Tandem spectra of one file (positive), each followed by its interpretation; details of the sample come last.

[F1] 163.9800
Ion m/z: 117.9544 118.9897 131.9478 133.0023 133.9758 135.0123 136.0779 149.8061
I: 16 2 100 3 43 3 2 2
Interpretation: Probably not a sample metabolite as such: iron adduct ion, FeC6H6NO+. A better scan would help confirm this. Elutes at 15.6 min.

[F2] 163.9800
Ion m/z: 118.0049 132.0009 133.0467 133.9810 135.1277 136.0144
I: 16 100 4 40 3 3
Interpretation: Probably not a sample metabolite as such: iron adduct ion, FeC6H6NO+. A better scan would help confirm this. Elutes at 15.6 min.

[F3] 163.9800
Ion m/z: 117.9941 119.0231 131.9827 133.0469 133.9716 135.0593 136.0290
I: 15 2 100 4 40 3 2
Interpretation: Likely inorganic or metal-containing ion. A better scan would help confirm this. Elutes at 15.4 min.

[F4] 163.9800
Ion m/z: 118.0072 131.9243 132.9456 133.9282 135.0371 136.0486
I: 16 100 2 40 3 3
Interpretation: Likely inorganic or metal-containing ion. A better scan would help confirm this. Elutes at 15.5 min.

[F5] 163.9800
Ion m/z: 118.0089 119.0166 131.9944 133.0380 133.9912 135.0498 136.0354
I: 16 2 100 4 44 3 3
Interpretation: Likely inorganic or metal-containing ion. A better scan would help confirm this. Elutes at 15.4 min.

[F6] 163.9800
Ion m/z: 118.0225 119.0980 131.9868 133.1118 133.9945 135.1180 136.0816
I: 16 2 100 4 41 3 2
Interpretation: Likely inorganic or metal-containing ion. A better scan would help confirm this. Elutes at 15.6 min.

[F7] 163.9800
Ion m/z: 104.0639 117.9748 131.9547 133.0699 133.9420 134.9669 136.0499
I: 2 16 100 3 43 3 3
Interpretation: Likely inorganic or metal-containing ion. A better scan would help confirm this. Elutes at 15.5 min.

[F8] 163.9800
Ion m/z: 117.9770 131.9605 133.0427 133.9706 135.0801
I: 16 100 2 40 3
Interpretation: Probably not a sample metabolite as such: chromium adduct ion, CrC5H6NO2+. Elutes at 15.5 min.

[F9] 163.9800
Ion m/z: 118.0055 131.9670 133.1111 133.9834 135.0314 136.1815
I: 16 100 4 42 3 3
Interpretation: Likely inorganic or metal-containing ion. A better scan would help confirm this. Elutes at 15.4 min.

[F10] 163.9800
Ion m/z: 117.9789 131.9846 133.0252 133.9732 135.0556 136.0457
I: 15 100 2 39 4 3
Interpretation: Likely inorganic or metal-containing ion. A better scan would help confirm this. Elutes at 15.5 min.

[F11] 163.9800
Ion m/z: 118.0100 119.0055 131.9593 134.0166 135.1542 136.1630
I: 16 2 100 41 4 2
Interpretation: Likely inorganic or metal-containing ion. A better scan would help confirm this. Elutes at 15.4 min.

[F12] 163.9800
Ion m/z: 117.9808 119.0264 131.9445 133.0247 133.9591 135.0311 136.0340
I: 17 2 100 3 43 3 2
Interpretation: Likely inorganic or metal-containing ion. A better scan would help confirm this. Elutes at 15.6 min.

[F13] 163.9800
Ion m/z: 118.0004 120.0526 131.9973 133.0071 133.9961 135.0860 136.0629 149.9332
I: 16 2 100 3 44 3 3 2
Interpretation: Likely inorganic or metal-containing ion. A better scan would help confirm this. Elutes at 15.5 min.

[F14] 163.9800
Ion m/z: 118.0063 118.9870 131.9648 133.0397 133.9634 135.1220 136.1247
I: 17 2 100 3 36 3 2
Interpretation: Likely inorganic or metal-containing ion. A better scan would help confirm this. Elutes at 15.5 min.

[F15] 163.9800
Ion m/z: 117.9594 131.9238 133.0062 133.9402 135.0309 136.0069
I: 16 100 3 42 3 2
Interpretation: Likely inorganic or metal-containing ion. Elutes at 15.6 min.

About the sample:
Species: Homo sapiens
MS platform: LTQ Orbitrap Velos (Thermo Scientific)
Study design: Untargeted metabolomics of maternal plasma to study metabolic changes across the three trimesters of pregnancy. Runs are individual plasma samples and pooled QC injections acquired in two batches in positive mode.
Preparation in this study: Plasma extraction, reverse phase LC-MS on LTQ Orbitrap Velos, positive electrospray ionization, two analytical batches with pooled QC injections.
Material: maternal plasma
Dataset: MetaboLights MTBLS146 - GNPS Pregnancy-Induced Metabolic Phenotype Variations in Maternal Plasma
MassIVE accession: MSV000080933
